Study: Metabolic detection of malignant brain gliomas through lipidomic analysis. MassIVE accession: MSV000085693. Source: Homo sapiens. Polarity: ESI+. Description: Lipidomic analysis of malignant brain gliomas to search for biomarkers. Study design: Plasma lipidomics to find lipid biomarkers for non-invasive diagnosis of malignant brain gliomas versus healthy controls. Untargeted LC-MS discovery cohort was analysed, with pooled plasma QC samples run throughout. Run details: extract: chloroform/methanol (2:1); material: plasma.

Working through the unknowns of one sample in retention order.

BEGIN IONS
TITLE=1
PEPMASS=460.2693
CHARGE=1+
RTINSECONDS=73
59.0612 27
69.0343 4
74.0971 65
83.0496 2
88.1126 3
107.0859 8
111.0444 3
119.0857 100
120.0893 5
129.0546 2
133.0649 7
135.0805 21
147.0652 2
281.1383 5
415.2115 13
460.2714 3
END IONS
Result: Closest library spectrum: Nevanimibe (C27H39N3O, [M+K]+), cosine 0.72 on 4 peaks; too weak to name it. Formula: undetermined. Neutral losses: C2H7N to 415.2115. Fragments with one fitting formula: 119.0857 C9H11+, 107.0859 C8H11+, 74.0971 C4H12N+, 59.0612 C2H7N2+.

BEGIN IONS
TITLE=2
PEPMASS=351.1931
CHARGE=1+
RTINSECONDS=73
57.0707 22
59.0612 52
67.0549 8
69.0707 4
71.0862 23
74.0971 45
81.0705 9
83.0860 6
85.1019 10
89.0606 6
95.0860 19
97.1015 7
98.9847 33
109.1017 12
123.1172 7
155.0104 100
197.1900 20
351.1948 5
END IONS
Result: Tentatively the lipid LPA 13:0 (C16H33O7P, [M+H-H2O]+).
Annotated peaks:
- m/z 57.0707 C4H9+
- m/z 67.0549 C5H7+
- m/z 69.0707 C5H9+
- m/z 71.0862 C5H11+
- m/z 81.0705 C6H9+
- m/z 83.0860 C6H11+
- m/z 85.1019 C6H13+
- m/z 89.0606 C4H9O2+
- m/z 95.0860 C7H11+
- m/z 97.1015 C7H13+
- m/z 98.9847 H4O4P+
- m/z 109.1017 C8H13+
- m/z 123.1172 C9H15+
- m/z 155.0104 C3H8O5P+
- m/z 197.1900 C13H25O+
- m/z 351.1948 C16H32O6P+ (precursor)

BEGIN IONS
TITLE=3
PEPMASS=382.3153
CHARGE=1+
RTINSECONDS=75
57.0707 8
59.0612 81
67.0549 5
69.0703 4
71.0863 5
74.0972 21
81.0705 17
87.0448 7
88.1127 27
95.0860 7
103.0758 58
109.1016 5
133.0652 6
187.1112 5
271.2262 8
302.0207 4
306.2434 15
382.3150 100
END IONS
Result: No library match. Formula: undetermined. Fragments with one fitting formula: 109.1016 C8H13+, 95.0860 C7H11+, 88.1127 C5H14N+, 87.0448 C4H7O2+, 81.0705 C6H9+, 74.0972 C4H12N+, 71.0863 C5H11+, 67.0549 C5H7+, 59.0612 C2H7N2+, 57.0707 C4H9+.

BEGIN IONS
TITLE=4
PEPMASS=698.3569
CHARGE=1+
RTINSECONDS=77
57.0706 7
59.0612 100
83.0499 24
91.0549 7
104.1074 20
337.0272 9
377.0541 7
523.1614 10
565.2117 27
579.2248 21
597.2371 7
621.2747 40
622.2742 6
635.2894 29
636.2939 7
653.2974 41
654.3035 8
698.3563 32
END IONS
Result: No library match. Formula: undetermined. Fragments with one fitting formula: 104.1074 C5H14NO+, 91.0549 C7H7+, 83.0499 C5H7O+, 59.0612 C2H7N2+, 57.0706 C4H9+. Often a marker: 104.1074 (choline); isomers are possible.

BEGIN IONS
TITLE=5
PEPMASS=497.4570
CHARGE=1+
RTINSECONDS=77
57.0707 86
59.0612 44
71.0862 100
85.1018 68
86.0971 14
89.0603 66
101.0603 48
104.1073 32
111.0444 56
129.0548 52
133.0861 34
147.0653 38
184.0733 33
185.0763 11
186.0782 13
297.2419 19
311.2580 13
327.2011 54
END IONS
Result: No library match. Formula: undetermined. Fragments with one fitting formula: 104.1073 C5H14NO+, 89.0603 C4H9O2+, 86.0971 C5H12N+, 85.1018 C6H13+, 71.0862 C5H11+, 59.0612 C2H7N2+, 57.0707 C4H9+. Often a marker: 104.1073 (choline), 89.0603 (polyethylene glycol unit); isomers are possible.

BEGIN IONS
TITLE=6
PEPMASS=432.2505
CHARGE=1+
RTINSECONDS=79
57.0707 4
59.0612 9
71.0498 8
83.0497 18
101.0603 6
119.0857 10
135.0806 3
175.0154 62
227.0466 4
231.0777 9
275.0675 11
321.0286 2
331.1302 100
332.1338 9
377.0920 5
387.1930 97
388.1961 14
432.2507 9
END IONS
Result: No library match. Formula: undetermined. Neutral losses: C2H7N to 387.1930. Fragments with one fitting formula: 119.0857 C9H11+, 83.0497 C5H7O+, 71.0498 C4H7O+, 59.0612 C2H7N2+.

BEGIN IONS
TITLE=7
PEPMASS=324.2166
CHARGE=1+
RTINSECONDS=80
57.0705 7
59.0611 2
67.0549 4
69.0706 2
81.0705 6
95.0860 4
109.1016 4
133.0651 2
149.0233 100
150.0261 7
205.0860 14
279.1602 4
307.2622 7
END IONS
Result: Tentatively 2-O-(3-methylbutyl) 1-O-pentyl benzene-1,2-dicarboxylate, CCCCCOC(=O)c1ccccc1C(=O)OCCC(C)C or a related isomer (C18H26O4, [M+NH4]+). Likely class: Benzene and substituted derivatives.
Annotated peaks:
- m/z 57.0705 C4H9+
- m/z 81.0705 C6H9+
- m/z 95.0860 C7H11+
- m/z 109.1016 C8H13+
- m/z 149.0233 C8H5O3+
- m/z 279.1602 C16H23O4+ (loss of C2H7N)

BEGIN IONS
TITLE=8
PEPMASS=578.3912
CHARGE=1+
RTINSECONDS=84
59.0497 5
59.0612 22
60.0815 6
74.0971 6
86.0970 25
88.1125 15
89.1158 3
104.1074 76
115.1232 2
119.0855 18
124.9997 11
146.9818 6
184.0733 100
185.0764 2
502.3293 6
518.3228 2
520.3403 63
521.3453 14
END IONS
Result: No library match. Formula: undetermined. Fragments with one fitting formula: 119.0855 C9H11+, 104.1074 C5H14NO+, 88.1125 C5H14N+, 86.0970 C5H12N+, 74.0971 C4H12N+, 60.0815 C3H10N+, 59.0612 C2H7N2+. Often a marker: 104.1074 (choline); isomers are possible.

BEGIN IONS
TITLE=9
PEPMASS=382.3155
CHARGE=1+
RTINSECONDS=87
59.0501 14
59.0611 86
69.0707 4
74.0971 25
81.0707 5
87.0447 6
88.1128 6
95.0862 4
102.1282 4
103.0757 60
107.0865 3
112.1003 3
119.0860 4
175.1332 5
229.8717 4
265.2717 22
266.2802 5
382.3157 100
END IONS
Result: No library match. Formula: undetermined. Fragments with one fitting formula: 95.0862 C7H11+, 88.1128 C5H14N+, 87.0447 C4H7O2+, 81.0707 C6H9+, 74.0971 C4H12N+, 59.0611 C2H7N2+, 59.0501 C3H7O+.

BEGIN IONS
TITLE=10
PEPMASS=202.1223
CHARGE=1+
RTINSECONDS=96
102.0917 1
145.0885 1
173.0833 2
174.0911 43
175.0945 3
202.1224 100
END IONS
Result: Tentatively 6-ethoxy-2,4-dimethylquinoline, CCOc1ccc2nc(C)cc(C)c2c1 (C13H15NO, [M+H]+). Likely class: Quinolines and derivatives.
Annotated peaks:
- m/z 174.0911 C11H12NO+ (loss of C2H4)
- m/z 202.1224 C13H16NO+ (precursor)
Candidates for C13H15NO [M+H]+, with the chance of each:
- 6-ethoxy-2,4-dimethylquinoline, CCOc1ccc2nc(C)cc(C)c2c1 (67%)
- something else (33%)

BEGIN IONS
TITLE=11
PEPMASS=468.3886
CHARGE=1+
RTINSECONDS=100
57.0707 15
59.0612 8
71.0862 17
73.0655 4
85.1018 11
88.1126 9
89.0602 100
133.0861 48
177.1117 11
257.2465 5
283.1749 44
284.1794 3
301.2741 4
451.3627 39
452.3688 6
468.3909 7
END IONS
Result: Tentatively Hexaethylene glycol monododecyl ether, CCCCCCCCCCCCOCCOCCOCCOCCOCCOCCO or a related isomer (C24H50O7, [M+NH4]+).
Annotated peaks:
- m/z 57.0707 C4H9+
- m/z 71.0862 C5H11+
- m/z 85.1018 C6H13+
- m/z 283.1749 C12H27O7+
- m/z 451.3627 C24H51O7+ (loss of NH3)
- m/z 468.3909 C24H54NO7+ (precursor)
Candidates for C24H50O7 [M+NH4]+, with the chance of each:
- Hexaethylene glycol monododecyl ether, CCCCCCCCCCCCOCCOCCOCCOCCOCCOCCO (65%)
- something else (35%)

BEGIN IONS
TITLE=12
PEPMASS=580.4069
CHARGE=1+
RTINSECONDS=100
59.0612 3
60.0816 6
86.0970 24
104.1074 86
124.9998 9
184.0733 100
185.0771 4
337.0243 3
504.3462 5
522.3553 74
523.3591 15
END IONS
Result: Tentative composition C28H59N3O7P+. Likely class: Glycerophospholipids.
Annotated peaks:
- m/z 60.0816 C3H10N+
- m/z 86.0970 C5H12N+
- m/z 104.1074 C5H14NO+
- m/z 124.9998 C2H6O4P+
- m/z 504.3462 C26H51NO6P+ (loss of C2H8N2O)
- m/z 522.3553 C26H53NO7P+ (loss of C2H6N2)

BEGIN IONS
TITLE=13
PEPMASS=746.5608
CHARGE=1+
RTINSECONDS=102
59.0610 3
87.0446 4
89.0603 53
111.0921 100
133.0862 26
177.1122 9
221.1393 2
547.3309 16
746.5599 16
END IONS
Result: Tentative composition C37H80NO13+. This spectrum alone may not be enough to confirm it.

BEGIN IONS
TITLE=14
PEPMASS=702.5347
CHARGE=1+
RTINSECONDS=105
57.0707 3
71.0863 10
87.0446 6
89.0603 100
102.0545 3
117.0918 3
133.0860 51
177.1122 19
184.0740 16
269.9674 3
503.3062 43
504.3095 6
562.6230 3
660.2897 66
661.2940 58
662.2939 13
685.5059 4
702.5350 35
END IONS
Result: Ion C35H76NO12+, likely [M+NH4]+ of C35H72O12; structure open. Likely class: Organooxygen compounds. A better scan would help confirm this.
Annotated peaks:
- m/z 71.0863 C5H11+
- m/z 87.0446 C4H7O2+
- m/z 89.0603 C4H9O2+
- m/z 133.0860 C6H13O3+
- m/z 177.1122 C8H17O4+
- m/z 184.0740 C9H12O4+•
- m/z 503.3062 C22H47O12+
- m/z 702.5350 C35H76NO12+ (precursor)
Candidates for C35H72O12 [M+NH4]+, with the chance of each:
- CCCCCCCCCCCCCOCCOCCOCCOCCOCCOCCOCCOCCOCCOCCOCCO (41%)
- CC(C)CCCCCCCCCCOCCOCCOCCOCCOCCOCCOCCOCCOCCOCCOCCO (3%)
- something else (56%)

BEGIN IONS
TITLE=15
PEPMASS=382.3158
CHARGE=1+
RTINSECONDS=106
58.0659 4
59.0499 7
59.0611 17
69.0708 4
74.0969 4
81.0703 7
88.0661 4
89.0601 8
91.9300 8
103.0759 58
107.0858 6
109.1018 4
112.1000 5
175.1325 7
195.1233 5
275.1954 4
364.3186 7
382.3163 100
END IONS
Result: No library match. Formula: undetermined. Fragments with one fitting formula: 109.1018 C8H13+, 107.0858 C8H11+, 89.0601 C4H9O2+, 81.0703 C6H9+, 74.0969 C4H12N+, 69.0708 C5H9+, 59.0611 C2H7N2+, 59.0499 C3H7O+, 58.0659 C3H8N+.

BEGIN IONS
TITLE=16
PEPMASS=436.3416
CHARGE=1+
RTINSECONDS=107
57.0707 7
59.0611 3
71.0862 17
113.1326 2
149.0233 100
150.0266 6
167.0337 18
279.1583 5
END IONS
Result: Ion C26H46NO4+, likely [M+NH4]+ of C26H42O4; structure open. Likely class: Benzene and substituted derivatives.
Annotated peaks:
- m/z 57.0707 C4H9+
- m/z 71.0862 C5H11+
- m/z 149.0233 C8H5O3+
- m/z 167.0337 C8H7O4+
- m/z 279.1583 C16H23O4+
Candidates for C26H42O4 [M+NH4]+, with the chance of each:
- Dinonyl phthalate, CCCCCCCCCOC(=O)c1ccccc1C(=O)OCCCCCCCCC (11%)
- Octyl decyl phthalate, CCCCCCCCCCOC(=O)c1ccccc1C(=O)OCCCCCCCC (5%)
- 1-O-heptyl 2-O-undecyl benzene-1,2-dicarboxylate, CCCCCCCCCCCOC(=O)c1ccccc1C(=O)OCCCCCCC (4%)
- bis(2-ethylheptyl) benzene-1,2-dicarboxylate, CCCCCC(CC)COC(=O)c1ccccc1C(=O)OCC(CC)CCCCC (3%)
- something else (77%)

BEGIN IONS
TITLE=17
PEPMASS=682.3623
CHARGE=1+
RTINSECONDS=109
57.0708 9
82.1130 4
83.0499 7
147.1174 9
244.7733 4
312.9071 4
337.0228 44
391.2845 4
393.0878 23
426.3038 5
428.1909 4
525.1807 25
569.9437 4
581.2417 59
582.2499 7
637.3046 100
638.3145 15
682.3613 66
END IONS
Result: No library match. Formula: undetermined. Neutral losses: C2H7N to 637.3046. Fragments with one fitting formula: 147.1174 C11H15+, 83.0499 C5H7O+, 57.0708 C4H9+.

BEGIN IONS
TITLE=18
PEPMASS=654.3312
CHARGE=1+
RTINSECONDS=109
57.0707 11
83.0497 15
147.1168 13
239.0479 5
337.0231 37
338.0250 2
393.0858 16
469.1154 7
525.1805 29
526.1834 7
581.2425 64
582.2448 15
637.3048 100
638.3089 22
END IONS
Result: Tentatively CC(C)(C)c1ccc(OP2(=O)OCC3(CO2)COP(=O)(Oc2ccc(C(C)(C)C)cc2C(C)(C)C)OC3)c(C(C)(C)C)c1 (C33H50O8P2, [M+NH4]+). Likely class: Organic phosphoric acids and derivatives.
Annotated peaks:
- m/z 57.0707 C4H9+
- m/z 83.0497 C5H7O+
- m/z 147.1168 C11H15+
- m/z 239.0479 C11H12O4P+
- m/z 393.0858 C15H23O8P2+
- m/z 525.1805 C25H35O8P2+
- m/z 581.2425 C29H43O8P2+ (loss of C4H11N)
- m/z 637.3048 C33H51O8P2+ (loss of NH3)
Candidates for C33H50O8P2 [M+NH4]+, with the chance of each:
- CC(C)(C)c1ccc(OP2(=O)OCC3(CO2)COP(=O)(Oc2ccc(C(C)(C)C)cc2C(C)(C)C)OC3)c(C(C)(C)C)c1 (64%)
- something else (36%)

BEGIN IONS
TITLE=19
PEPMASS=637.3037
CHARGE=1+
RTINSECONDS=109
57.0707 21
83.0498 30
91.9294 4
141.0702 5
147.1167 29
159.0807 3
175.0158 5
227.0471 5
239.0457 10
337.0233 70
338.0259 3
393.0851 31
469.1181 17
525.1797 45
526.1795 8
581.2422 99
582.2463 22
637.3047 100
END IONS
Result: Tentative composition C33H51O8P2+.
Annotated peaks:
- m/z 57.0707 C4H9+
- m/z 83.0498 C5H7O+
- m/z 141.0702 C11H9+
- m/z 147.1167 C11H15+
- m/z 175.0158 C6H8O4P+
- m/z 227.0471 C10H12O4P+
- m/z 239.0457 C4H17O7P2+
- m/z 393.0851 C15H23O8P2+
- m/z 469.1181 C21H27O8P2+
- m/z 525.1797 C25H35O8P2+
- m/z 581.2422 C29H43O8P2+ (loss of C4H8)
- m/z 637.3047 C33H51O8P2+ (precursor)

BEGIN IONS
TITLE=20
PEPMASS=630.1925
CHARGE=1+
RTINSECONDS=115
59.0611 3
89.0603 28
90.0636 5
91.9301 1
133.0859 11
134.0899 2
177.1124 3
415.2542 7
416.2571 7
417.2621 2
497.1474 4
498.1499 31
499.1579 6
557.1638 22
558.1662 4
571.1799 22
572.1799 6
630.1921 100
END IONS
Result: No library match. Formula: undetermined. Neutral losses: C5H8O4 to 498.1499. Fragments with one fitting formula: 89.0603 C4H9O2+, 59.0611 C2H7N2+. Often a marker: 89.0603 (polyethylene glycol unit); isomers are possible.

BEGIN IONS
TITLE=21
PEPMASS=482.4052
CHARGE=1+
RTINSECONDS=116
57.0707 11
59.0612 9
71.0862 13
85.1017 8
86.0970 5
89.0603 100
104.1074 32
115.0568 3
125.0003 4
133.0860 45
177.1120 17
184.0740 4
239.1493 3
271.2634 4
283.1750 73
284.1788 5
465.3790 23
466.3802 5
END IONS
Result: Tentative composition C25H56NO7+.
Annotated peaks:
- m/z 57.0707 C4H9+
- m/z 71.0862 C5H11+
- m/z 85.1017 C6H13+
- m/z 283.1750 C12H27O7+
- m/z 465.3790 C25H53O7+ (loss of NH3)

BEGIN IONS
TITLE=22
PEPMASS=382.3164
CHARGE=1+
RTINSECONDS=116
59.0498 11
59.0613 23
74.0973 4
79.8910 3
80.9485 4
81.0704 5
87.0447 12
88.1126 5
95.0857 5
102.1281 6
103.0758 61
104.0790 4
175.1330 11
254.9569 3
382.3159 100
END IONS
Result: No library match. Ranked ion formulas (unconfirmed): C20H40N5O2+, score 0.27. Fragments with one fitting formula: 102.1281 C6H16N+, 95.0857 C7H11+, 88.1126 C5H14N+, 87.0447 C4H7O2+, 81.0704 C6H9+, 74.0973 C4H12N+, 59.0613 C2H7N2+, 59.0498 C3H7O+.

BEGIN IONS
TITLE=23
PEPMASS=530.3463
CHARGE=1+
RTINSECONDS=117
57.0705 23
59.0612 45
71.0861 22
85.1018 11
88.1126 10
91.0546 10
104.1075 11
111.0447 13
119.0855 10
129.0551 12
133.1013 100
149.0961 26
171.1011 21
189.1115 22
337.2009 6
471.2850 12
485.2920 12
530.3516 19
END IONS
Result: Ion C31H48NO6+, likely [M+NH4]+ of C31H44O6; structure open. Likely class: Benzene and substituted derivatives. A better scan would help confirm this.
Annotated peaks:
- m/z 57.0705 C4H9+
- m/z 71.0861 C5H11+
- m/z 85.1018 C6H13+
- m/z 91.0546 C7H7+
- m/z 111.0447 C6H7O2+
- m/z 119.0855 C9H11+
- m/z 129.0551 C6H9O3+
- m/z 133.1013 C10H13+
- m/z 149.0961 C10H13O+
- m/z 171.1011 C9H15O3+
- m/z 189.1115 C9H17O4+
- m/z 337.2009 C19H29O5+
- m/z 485.2920 C29H41O6+ (loss of C2H7N)
- m/z 530.3516 C31H48NO6+ (precursor)

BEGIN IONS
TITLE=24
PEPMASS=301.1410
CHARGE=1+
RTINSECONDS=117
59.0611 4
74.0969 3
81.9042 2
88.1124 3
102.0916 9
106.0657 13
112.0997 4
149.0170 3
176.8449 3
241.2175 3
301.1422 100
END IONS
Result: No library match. Formula: undetermined. Fragments with one fitting formula: 106.0657 C7H8N+, 88.1124 C5H14N+, 74.0969 C4H12N+, 59.0611 C2H7N2+.

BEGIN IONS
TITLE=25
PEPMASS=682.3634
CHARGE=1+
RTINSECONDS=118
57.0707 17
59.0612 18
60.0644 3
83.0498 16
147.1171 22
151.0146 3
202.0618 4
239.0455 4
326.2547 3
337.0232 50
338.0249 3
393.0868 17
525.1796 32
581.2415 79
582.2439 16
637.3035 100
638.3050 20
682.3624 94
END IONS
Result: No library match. Formula: undetermined. Fragments with one fitting formula: 147.1171 C11H15+, 83.0498 C5H7O+, 59.0612 C2H7N2+, 57.0707 C4H9+.
